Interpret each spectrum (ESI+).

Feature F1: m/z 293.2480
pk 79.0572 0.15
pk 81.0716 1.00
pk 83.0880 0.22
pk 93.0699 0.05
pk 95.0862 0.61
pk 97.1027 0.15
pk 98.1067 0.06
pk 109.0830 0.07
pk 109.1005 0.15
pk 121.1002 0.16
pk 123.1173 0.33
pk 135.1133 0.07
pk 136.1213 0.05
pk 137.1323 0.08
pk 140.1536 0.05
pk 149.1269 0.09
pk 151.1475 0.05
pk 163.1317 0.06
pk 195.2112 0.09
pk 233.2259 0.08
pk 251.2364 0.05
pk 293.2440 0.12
Ion formula C19H33O2+; adduct and structure open. Eluted at 413 s.

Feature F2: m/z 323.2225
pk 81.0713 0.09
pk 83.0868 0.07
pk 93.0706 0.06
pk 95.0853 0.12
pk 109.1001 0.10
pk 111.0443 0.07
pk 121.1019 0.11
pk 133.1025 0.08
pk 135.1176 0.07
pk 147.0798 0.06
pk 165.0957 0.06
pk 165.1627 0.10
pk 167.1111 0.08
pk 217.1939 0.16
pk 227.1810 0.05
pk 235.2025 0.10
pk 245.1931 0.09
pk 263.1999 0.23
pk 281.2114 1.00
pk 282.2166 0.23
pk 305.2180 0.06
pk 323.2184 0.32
Tentative composition C19H31O4+. Confidence 0.90. Eluted at 395 s.
Fragment ions: 81.0713 C6H9+ | 83.0868 C6H11+ | 93.0706 C7H9+ | 95.0853 C7H11+ | 111.0443 C6H7O2+ | 121.1019 C9H13+ | 133.1025 C10H13+ | 135.1176 C10H15+ | 147.0798 C10H11O+ | 227.1810 C17H23+ (loss of C2H8O4) | 263.1999 C17H27O2+ (loss of C2H4O2) | 281.2114 C17H29O3+ (loss of C2H2O)

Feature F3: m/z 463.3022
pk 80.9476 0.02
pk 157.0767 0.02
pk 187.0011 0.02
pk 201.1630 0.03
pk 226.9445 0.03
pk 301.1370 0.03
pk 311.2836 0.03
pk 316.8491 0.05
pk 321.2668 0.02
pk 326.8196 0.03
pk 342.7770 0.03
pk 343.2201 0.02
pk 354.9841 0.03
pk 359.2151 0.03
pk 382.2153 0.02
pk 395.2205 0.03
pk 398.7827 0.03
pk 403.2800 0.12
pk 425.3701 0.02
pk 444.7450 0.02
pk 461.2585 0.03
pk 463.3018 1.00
Neutral losses: C2H4O2 to 403.2800. Eluted at 486 s.

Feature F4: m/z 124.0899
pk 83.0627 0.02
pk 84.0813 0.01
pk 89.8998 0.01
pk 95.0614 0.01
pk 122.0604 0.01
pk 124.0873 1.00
Fragments with one fitting formula: 95.0614 C5H7N2+. Eluted at 613 s.

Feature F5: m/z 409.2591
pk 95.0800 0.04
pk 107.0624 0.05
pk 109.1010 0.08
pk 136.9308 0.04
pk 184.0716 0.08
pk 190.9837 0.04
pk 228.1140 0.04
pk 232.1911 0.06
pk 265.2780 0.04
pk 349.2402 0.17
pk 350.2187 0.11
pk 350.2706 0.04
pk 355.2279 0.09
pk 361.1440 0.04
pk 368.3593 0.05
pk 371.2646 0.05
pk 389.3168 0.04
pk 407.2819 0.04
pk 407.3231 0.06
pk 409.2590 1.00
Neutral losses: 3 H2O to 355.2279, C2H4O2 to 349.2402. Eluted at 438 s.

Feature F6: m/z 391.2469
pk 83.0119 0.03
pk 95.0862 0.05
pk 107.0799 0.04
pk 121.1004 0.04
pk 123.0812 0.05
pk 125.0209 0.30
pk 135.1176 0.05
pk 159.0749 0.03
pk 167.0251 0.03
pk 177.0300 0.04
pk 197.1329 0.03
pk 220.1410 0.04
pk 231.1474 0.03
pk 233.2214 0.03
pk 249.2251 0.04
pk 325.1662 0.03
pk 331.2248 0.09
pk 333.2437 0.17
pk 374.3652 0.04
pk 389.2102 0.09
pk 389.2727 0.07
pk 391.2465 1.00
Neutral losses: C2H4O2 to 331.2248. Fragments with one fitting formula: 135.1176 C10H15+, 95.0862 C7H11+. Eluted at 425 s.

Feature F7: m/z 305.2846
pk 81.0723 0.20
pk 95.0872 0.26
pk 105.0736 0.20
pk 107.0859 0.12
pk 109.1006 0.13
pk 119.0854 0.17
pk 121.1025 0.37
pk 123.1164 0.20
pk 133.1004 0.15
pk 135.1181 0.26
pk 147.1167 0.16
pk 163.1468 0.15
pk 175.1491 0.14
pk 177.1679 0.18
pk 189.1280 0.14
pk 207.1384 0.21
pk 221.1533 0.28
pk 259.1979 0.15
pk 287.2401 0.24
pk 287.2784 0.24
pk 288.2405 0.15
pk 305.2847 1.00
Ion formula C21H37O+; adduct and structure open. Eluted at 427 s.

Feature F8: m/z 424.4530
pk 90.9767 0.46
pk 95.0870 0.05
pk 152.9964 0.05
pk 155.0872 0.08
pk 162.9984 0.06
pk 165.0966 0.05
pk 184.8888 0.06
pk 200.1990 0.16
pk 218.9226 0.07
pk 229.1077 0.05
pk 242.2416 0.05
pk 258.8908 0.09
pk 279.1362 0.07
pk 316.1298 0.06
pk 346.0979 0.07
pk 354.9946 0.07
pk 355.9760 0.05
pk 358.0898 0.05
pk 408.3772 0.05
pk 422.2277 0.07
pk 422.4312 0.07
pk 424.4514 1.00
Fragments with one fitting formula: 155.0872 C12H11+, 95.0870 C7H11+. Eluted at 587 s.

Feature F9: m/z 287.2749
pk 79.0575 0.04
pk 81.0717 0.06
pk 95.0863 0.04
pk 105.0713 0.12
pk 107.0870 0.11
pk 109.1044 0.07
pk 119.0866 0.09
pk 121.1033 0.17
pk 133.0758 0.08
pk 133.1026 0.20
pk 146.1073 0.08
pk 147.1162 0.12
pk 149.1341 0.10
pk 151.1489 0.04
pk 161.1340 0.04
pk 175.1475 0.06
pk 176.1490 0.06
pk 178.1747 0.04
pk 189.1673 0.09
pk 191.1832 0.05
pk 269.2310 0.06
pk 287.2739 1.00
Tentative composition C21H35+. Eluted at 427 s.

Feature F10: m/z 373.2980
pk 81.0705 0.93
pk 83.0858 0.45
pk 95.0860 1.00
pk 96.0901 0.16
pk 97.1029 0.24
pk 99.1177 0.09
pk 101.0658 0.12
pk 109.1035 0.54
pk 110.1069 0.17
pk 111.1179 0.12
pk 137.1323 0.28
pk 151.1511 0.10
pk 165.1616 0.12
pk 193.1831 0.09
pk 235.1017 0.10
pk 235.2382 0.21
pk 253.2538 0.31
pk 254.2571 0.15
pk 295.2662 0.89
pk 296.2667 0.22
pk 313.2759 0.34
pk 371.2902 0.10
Tentative composition C21H41O5+. Confidence 0.53. Eluted at 439 s.
Fragment ions: 81.0705 C6H9+ | 83.0858 C6H11+ | 95.0860 C7H11+ | 99.1177 C7H15+ | 111.1179 C8H15+ | 137.1323 C10H17+ | 253.2538 C17H33O+ | 295.2662 C19H35O2+ (loss of C2H6O3) | 313.2759 C19H37O3+ (loss of C2H4O2)

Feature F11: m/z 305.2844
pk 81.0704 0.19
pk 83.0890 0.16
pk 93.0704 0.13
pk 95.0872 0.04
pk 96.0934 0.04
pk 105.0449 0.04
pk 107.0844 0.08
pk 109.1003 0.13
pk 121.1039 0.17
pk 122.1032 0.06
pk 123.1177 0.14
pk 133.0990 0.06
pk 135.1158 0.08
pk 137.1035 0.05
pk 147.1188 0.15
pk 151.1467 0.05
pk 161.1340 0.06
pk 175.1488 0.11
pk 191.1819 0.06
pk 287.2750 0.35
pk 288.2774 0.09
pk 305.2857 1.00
Ion formula C21H37O+; adduct and structure open. Eluted at 393 s.

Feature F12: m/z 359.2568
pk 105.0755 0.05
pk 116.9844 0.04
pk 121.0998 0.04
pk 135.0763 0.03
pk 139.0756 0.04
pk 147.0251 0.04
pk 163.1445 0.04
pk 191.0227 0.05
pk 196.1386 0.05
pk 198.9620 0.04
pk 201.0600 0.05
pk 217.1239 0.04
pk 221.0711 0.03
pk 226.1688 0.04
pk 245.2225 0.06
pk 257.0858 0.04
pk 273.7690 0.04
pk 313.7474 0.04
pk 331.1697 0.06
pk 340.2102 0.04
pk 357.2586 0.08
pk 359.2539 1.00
Tentative composition C21H36NaO3+. This ion alone may not settle the call. Eluted at 390 s.

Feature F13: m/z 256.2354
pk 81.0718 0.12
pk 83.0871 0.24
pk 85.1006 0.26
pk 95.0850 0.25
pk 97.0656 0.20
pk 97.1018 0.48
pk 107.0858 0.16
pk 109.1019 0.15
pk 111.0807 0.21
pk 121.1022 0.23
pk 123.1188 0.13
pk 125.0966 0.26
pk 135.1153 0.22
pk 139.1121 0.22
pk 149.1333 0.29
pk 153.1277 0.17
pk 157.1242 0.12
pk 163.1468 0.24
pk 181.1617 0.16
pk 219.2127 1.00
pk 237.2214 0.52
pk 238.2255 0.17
Ion formula C16H31O2+; adduct and structure open. What was isolated is the M+1 isotope of that ion. Confidence 0.98. Eluted at 420 s.

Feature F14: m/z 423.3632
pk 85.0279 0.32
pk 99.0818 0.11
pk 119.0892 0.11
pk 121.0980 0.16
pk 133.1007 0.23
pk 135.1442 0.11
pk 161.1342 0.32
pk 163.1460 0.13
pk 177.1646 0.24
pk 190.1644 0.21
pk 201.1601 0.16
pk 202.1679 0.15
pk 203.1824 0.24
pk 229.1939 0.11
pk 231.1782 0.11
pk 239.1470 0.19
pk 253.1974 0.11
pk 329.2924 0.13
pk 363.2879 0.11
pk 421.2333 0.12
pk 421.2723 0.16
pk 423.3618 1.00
Tentative composition C30H47O+. Much of the strong signal is not assigned to this ion. Eluted at 391 s.

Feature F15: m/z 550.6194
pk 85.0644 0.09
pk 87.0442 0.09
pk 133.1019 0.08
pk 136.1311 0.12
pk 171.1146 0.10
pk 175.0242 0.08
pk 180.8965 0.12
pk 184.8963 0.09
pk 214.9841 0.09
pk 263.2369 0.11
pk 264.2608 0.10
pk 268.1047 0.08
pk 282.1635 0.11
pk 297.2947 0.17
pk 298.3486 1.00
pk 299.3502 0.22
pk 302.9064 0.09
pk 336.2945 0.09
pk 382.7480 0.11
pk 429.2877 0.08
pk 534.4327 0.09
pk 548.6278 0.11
Fragments with one fitting formula: 133.1019 C10H13+, 87.0442 C4H7O2+. Eluted at 530 s.

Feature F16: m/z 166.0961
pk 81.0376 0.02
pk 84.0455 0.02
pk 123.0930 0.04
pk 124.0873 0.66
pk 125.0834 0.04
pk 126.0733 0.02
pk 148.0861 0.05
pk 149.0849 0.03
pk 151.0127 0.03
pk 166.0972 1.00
C8H12N3O+; most likely C8H11N3O as [M+H]+. No structure assigned. Confidence 0.87. Eluted at 630 s.
Structure candidates for C8H11N3O [M+H]+, most likely first: CC(=O)Nc1ccc(C)c(N)n1 (in silico), p=0.08 | CC(=O)Nc1cc(C)cc(N)n1 (in silico), p=0.04 | CC(=O)Nc1nc(N)ccc1C (in silico), p=0.03 | not listed, p=0.85
Fragment ions: 123.0930 C7H11N2+ (loss of HNCO) | 124.0873 C6H10N3+ (loss of C2H2O) | 166.0972 precursor

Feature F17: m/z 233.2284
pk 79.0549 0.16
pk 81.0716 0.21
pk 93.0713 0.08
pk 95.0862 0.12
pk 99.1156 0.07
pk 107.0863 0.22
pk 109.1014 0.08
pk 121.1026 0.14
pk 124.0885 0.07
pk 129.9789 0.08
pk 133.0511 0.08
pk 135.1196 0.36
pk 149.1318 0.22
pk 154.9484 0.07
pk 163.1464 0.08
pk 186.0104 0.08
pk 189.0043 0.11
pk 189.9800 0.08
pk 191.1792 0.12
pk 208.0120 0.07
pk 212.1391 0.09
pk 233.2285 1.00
Tentative composition C17H29+. Possibly formed in the source. Eluted at 423 s.

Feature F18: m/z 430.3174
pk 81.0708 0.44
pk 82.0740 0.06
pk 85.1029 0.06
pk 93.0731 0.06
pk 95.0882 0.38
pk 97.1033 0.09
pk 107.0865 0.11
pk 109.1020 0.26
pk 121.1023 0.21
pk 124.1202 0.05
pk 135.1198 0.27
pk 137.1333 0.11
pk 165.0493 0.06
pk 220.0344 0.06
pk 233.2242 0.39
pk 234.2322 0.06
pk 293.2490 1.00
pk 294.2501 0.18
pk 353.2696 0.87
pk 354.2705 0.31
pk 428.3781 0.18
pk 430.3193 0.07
Tentative composition C23H44NO6+. This ion alone may not settle the call. Confidence 0.67. Eluted at 448 s.
Fragment ions: 81.0708 C6H9+ | 107.0865 C8H11+ | 109.1020 C8H13+ | 121.1023 C9H13+ | 137.1333 C10H17+ | 293.2490 C19H33O2+ | 353.2696 C21H37O4+ (loss of C2H7NO2) | 430.3193 precursor

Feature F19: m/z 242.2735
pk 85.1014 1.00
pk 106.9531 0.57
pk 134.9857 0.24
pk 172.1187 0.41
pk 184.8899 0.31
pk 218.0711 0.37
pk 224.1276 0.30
Unassigned. Eluted at 533 s.

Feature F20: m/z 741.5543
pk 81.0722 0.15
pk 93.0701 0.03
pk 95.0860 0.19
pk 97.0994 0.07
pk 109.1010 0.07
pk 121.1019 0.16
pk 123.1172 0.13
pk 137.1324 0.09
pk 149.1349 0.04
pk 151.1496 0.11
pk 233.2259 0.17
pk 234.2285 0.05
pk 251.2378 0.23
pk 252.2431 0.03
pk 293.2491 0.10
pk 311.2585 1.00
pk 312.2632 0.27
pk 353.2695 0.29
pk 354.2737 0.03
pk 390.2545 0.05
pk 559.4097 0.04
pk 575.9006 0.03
Tentative composition C42H77O10+. This ion alone may not settle the call. Confidence 0.78. Eluted at 413 s.
Fragment ions: 95.0860 C7H11+ | 109.1010 C8H13+ | 121.1019 C9H13+ | 123.1172 C9H15+ | 137.1324 C10H17+ | 151.1496 C11H19+ | 233.2259 C17H29+ | 251.2378 C17H31O+ | 293.2491 C19H33O2+ | 311.2585 C19H35O3+ | 353.2695 C21H37O4+

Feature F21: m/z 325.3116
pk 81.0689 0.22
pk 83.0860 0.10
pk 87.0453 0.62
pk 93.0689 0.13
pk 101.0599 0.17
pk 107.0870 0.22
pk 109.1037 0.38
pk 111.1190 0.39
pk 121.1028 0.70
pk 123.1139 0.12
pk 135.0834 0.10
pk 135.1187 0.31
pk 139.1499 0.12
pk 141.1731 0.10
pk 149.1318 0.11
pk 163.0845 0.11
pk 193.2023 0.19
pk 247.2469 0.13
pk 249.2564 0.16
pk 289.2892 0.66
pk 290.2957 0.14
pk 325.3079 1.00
Candidate ion formulas, none certain: C21H41O2+, score 0.87. The first would be C21H40O2 as [M+H]+. Under C21H41O2+: peaks explained: 289.2892 C21H37+, 139.1499 C10H19+, 121.1028 C9H13+, 107.0870 C8H11+, 101.0599 C5H9O2+, 87.0453 C4H7O2+, 83.0860 C6H11+. Neutral losses: 2 H2O to 289.2892. Eluted at 437 s.

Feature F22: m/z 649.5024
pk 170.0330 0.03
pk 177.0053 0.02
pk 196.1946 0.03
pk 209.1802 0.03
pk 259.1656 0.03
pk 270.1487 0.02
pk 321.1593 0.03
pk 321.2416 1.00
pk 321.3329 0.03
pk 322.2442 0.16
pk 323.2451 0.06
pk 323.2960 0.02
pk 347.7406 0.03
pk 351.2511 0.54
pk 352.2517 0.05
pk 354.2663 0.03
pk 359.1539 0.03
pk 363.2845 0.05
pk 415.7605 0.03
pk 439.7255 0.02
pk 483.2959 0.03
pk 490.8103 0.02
Candidate ion formulas, none certain: C34H69N2O9+, score 0.09. Eluted at 392 s.

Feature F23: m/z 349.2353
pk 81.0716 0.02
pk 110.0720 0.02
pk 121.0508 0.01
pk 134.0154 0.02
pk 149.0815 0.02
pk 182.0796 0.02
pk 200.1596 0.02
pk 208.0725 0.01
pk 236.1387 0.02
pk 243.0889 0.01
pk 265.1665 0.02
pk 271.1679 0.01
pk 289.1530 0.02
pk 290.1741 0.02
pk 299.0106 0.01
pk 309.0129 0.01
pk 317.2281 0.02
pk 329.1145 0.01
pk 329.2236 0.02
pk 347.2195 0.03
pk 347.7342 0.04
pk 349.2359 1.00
Tentative composition C19H34NaO4+. This ion alone may not settle the call. Eluted at 390 s.

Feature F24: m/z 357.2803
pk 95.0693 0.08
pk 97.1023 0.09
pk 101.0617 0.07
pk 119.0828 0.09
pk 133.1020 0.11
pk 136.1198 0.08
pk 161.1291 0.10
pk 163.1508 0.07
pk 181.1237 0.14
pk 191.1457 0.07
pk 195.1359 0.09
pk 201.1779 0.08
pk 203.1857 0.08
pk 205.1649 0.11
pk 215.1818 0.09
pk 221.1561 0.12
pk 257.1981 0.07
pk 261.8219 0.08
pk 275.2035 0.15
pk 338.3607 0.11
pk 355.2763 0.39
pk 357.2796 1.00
Tentative composition C24H37O2+. This scan alone may not settle the call. Eluted at 571 s.

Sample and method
Organism or sample type: Homo sapiens
MS platform: impact
Preparation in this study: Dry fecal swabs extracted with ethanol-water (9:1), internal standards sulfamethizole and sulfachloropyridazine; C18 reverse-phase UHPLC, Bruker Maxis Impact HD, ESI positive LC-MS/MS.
Clinical group: healthy
Time: day 24
Material: feces
Method: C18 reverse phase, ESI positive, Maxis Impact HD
Extract: ethanol-water (9:1)
Title: Malawi Legume Study
Accession: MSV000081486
